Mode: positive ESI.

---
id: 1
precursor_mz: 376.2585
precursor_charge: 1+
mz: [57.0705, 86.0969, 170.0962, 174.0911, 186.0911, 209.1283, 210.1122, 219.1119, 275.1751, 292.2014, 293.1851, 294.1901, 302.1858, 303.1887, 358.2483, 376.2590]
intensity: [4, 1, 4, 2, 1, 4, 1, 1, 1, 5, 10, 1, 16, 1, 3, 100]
Main product ions: 302.1858 C17H24N3O2+, 292.2014 C16H26N3O2+. [M+H]+ of C21H33N3O3, probably CC(C)(C)C(=O)Nc1cc(NC(=O)C(C)(C)C)cc(NC(=O)C(C)(C)C)c1. Class: Benzene and substituted derivatives. RT = 22.3 min.
Candidates for C21H33N3O3 [M+H]+, with the chance of each: CC(C)(C)C(=O)Nc1cc(NC(=O)C(C)(C)C)cc(NC(=O)C(C)(C)C)c1 (0.76) | something else (0.24)

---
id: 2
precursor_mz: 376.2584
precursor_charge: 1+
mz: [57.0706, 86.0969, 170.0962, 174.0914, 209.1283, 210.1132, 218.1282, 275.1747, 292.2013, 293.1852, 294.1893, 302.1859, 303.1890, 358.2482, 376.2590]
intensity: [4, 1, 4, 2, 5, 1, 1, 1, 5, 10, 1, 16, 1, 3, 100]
Fragment formulas: 358.2482 C21H32N3O2+, 302.1859 C17H24N3O2+, 292.2013 C16H26N3O2+, 209.1283 C11H17N2O2+, 170.0962 C12H12N+, 57.0706 C4H9+. [M+H]+ of C21H33N3O3, probably CC(C)(C)C(=O)Nc1cc(NC(=O)C(C)(C)C)cc(NC(=O)C(C)(C)C)c1. Class: Benzene and substituted derivatives. RT = 22.3 min.
Candidates for C21H33N3O3 [M+H]+, with the chance of each: CC(C)(C)C(=O)Nc1cc(NC(=O)C(C)(C)C)cc(NC(=O)C(C)(C)C)c1 (0.76) | something else (0.24)

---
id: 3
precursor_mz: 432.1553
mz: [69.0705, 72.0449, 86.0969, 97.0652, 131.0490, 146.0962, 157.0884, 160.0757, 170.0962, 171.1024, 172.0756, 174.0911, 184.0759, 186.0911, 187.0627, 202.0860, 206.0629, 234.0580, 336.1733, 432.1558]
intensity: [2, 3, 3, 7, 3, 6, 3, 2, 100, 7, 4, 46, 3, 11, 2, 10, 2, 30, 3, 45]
Best ion formula, uncertain: C19H27N3NaO5S+. Another ion of the same compound would help confirm this. RT = 22.3 min

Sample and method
Source given for the study: environmental samples
Study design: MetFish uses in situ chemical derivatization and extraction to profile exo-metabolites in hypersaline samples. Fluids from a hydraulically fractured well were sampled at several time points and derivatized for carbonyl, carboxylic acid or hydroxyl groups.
Method: carboxylic derivatization
Data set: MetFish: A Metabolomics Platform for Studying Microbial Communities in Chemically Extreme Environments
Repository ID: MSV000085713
